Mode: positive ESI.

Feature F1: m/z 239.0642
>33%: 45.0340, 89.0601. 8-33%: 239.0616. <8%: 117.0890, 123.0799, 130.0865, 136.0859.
Ion formula probably C8H12N2NaO5+. This ion alone may not settle the call. Retention 39.1 min.
Assigned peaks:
m/z 45.0340 C2H5O+
m/z 89.0601 C4H9O2+
m/z 130.0865 C6H12NO2+
m/z 239.0616 C8H12N2NaO5+ precursor

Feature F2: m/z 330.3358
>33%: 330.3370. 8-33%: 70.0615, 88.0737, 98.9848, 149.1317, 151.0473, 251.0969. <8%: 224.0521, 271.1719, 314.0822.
Ion formula probably C20H44NO2+. Retention 39.1 min.

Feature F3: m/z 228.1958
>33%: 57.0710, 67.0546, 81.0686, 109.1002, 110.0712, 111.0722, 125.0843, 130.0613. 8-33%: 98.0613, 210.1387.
The ion is C13H26NO2+. Retention 39.2 min.

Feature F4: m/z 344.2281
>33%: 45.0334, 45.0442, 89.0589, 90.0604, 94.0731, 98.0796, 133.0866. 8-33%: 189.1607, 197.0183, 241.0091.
Small ions: 45.0334 C2H5O+. No formula scored well. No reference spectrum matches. Retention 39.3 min.

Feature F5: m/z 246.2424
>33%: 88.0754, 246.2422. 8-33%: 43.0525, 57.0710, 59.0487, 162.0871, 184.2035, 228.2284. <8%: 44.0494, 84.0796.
The ion is C14H32NO2+. Retention 40.2 min.

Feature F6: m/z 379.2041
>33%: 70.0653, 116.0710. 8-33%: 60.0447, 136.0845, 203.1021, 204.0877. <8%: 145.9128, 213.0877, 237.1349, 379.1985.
Formula candidates: C20H31N2O3S+, score 0.61. If right, neutral C20H30N2O3S, [M+H]+. Assuming C20H31N2O3S+: peaks explained: 116.0710 C5H10NO2+, 70.0653 C4H8N+, 60.0447 C2H6NO+. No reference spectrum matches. Retention 40.6 min.

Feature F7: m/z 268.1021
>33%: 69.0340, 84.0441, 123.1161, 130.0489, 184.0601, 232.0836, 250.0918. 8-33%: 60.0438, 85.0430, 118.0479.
C9H18NO8+; most likely C9H17NO8 as [M+H]+. No structure assigned. Retention 40.7 min.
Assigned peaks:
m/z 60.0438 C2H6NO+
m/z 69.0340 C4H5O+
m/z 84.0441 C4H6NO+
m/z 130.0489 C5H8NO3+
m/z 184.0601 C8H10NO4+ (CH8O4 lost)
m/z 250.0918 C9H16NO7+ (H2O lost)
Candidates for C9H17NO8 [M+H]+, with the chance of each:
21% 5-amino-4,6,7,8,9-pentahydroxy-2-oxononanoic acid, NC(C(O)CC(=O)C(=O)O)C(O)C(O)C(O)CO
20% Neuraminic acid, NC1C(O)CC(O)(C(=O)O)OC1C(O)C(O)CO
59% not listed

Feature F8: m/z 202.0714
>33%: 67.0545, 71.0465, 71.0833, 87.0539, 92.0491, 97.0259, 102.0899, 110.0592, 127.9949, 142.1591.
Small ions: 92.0491 C6H6N+, 67.0545 C5H7+. No formula scored well. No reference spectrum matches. Retention 40.8 min.

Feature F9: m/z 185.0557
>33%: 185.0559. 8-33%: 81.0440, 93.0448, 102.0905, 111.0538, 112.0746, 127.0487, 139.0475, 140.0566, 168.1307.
C7H9N2O4+; most likely C7H8N2O4 as [M+H]+. No structure assigned. Retention 40.8 min.

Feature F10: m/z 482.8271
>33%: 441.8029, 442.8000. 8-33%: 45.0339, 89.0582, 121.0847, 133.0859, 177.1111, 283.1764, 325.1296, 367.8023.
Reads as inorganic or metal-containing ion. Retention 40.9 min.

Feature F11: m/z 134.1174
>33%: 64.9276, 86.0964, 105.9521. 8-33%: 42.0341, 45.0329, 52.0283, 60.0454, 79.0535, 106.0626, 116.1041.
Ion formula probably C6H16NO2+. This spectrum alone may not be enough to confirm it. Some main peaks are unassigned, so the spectrum may be mixed. Retention 40.9 min.

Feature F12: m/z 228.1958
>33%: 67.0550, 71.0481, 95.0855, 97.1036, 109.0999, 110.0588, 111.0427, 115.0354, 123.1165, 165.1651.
Ion formula probably C13H26NO2+. Retention 40.9 min.

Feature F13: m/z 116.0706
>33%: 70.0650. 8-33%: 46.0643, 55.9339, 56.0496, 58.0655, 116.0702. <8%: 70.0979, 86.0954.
[M+H]+ of C5H9NO2; best candidate, uncertain: Proline, O=C(O)C1CCCN1. Class: Carboxylic acids and derivatives. Retention 40.9 min.
Assigned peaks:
m/z 46.0643 C2H8N+ (C3H2O2 lost)
m/z 56.0496 C3H6N+ (C2H4O2 lost)
m/z 58.0655 C3H8N+ (C2H2O2 lost)
m/z 70.0650 C4H8N+ (CH2O2 lost)
m/z 116.0702 C5H10NO2+ precursor
Candidates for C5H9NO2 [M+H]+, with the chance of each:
68% Proline, O=C(O)C1CCCN1
32% not listed

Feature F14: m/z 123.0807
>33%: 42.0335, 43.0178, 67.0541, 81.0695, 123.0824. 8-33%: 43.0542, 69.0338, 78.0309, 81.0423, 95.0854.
Precursor loses CO to 95.0854, C2H2O to 81.0695. Small ions: 95.0854 C7H11+, 81.0695 C6H9+, 69.0338 C4H5O+, 67.0541 C5H7+, 43.0542 C3H7+, 43.0178 C2H3O+. No formula scored well. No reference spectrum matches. Retention 41.0 min.

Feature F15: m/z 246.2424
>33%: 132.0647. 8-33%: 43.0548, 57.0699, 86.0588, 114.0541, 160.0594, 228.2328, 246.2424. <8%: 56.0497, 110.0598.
The ion is C14H32NO2+. Some main peaks are unassigned, so the spectrum may be mixed. Retention 41.0 min.

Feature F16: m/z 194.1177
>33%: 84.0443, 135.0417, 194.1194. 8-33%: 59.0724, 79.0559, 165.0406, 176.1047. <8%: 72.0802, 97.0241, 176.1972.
C11H16NO2+; most likely C11H15NO2 as [M+H]+. No structure assigned. Retention 41.2 min.

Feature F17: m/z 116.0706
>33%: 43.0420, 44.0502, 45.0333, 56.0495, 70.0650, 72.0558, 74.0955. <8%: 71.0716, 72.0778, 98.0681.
Ion formula probably C5H10NO2+. May be an in-source fragment. Retention 41.4 min.
Assigned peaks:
m/z 44.0502 C2H6N+ (C3H4O2 lost)
m/z 45.0333 C2H5O+ (C3H5NO lost)
m/z 56.0495 C3H6N+ (C2H4O2 lost)
m/z 70.0650 C4H8N+ (CH2O2 lost)

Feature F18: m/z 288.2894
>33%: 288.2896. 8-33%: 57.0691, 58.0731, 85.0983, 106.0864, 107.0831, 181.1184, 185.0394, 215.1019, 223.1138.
Ion formula probably C17H38NO2+. Retention 41.6 min.

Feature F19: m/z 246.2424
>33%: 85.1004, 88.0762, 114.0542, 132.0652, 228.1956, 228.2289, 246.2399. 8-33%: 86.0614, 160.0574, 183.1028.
Small ions: 88.0762 C4H10NO+, 85.1004 C6H13+. No formula scored well. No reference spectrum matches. Retention 41.7 min.

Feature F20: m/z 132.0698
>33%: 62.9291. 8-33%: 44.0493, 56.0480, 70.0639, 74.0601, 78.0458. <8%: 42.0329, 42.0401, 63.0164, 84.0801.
No formula scored well. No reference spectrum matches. Retention 41.8 min.

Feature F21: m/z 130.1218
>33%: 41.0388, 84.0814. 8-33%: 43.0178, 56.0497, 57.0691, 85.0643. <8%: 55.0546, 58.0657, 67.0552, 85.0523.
C7H16NO+; most likely C7H15NO as [M+H]+. No structure assigned. Retention 41.8 min.
Assigned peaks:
m/z 41.0388 C3H5+ (C4H11NO lost)
m/z 43.0178 C2H3O+ (C5H13N lost)
m/z 55.0546 C4H7+ (C3H9NO lost)
m/z 56.0497 C3H6N+ (C4H10O lost)
m/z 57.0691 C4H9+ (C3H7NO lost)
m/z 58.0657 C3H8N+ (C4H8O lost)
m/z 84.0814 C5H10N+ (C2H6O lost)
m/z 85.0643 C5H9O+ (C2H7N lost)

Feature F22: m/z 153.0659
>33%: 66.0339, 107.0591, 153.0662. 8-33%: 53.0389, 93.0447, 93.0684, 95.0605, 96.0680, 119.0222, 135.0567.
C7H9N2O2+; most likely C7H8N2O2 as [M+H]+. No structure assigned. Retention 41.9 min.

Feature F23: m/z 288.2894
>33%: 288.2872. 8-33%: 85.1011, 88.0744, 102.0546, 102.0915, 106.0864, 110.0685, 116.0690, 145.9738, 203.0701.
Small ions: 106.0864 C4H12NO2+, 102.0915 C5H12NO+, 85.1011 C6H13+. No formula scored well. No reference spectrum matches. Retention 42.4 min.

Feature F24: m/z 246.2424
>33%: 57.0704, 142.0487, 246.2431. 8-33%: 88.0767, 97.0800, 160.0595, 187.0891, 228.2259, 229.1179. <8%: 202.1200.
Ion formula probably C14H32NO2+. Retention 42.8 min.

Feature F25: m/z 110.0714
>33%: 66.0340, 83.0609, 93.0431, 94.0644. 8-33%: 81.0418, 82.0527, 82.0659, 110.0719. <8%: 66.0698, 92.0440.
C5H8N3+; most likely C5H7N3 as [M+H]+. No structure assigned. This scan alone may not settle the call. Retention 42.9 min.
Assigned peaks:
m/z 66.0340 C4H4N+ (CH4N2 lost)
m/z 83.0609 C4H7N2+ (HCN lost)
m/z 110.0719 C5H8N3+ precursor
Candidates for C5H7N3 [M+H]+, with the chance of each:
6% 2-(1H-imidazol-5-yl)ethenamine, NC=Cc1cnc[nH]1
5% 3,4-diaminopyridine, N=c1cc[nH]cc1N
3% 5-ethenyl-1H-imidazol-4-amine, C=Cc1[nH]cnc1N
86% not listed

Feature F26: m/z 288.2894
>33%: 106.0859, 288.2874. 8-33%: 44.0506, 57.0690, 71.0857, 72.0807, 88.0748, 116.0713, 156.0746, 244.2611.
Small ions: 106.0859 C4H12NO2+, 72.0807 C4H10N+, 71.0857 C5H11+. No formula scored well. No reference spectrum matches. Retention 42.9 min.

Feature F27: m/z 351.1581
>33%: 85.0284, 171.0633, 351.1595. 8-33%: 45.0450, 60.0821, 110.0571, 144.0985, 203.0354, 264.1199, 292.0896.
Small ions: 85.0284 C4H5O2+. Commonly read as 85.0284 (the acylcarnitine marker), though other structures fit. No formula scored well. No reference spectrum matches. Retention 43.2 min.

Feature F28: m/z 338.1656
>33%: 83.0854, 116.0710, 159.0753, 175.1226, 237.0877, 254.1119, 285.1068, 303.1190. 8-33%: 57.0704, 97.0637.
Small ions: 116.0710 C5H10NO2+, 83.0854 C6H11+, 57.0704 C4H9+. No formula scored well. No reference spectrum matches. Retention 43.3 min.

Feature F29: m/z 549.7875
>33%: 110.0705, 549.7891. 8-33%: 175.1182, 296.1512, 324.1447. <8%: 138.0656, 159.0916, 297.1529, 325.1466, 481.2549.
Small ions: 159.0916 C10H11N2+, 138.0656 C6H8N3O+, 110.0705 C5H8N3+. Commonly read as 110.0705 (histidine immonium), though other structures fit. No formula scored well. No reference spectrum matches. Retention 43.3 min.

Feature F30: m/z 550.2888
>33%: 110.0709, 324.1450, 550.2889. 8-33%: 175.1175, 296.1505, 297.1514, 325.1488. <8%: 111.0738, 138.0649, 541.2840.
Small ions: 110.0709 C5H8N3+. Commonly read as 110.0709 (histidine immonium), though other structures fit. No formula scored well. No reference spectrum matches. Retention 43.3 min.

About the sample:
Organism or sample type: Homo sapiens
Instrument: 6545 Q-TOF LC/MS
Study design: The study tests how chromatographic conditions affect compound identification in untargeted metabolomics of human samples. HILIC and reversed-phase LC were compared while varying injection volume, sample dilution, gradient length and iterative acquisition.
Dose: 10 uL injection
Data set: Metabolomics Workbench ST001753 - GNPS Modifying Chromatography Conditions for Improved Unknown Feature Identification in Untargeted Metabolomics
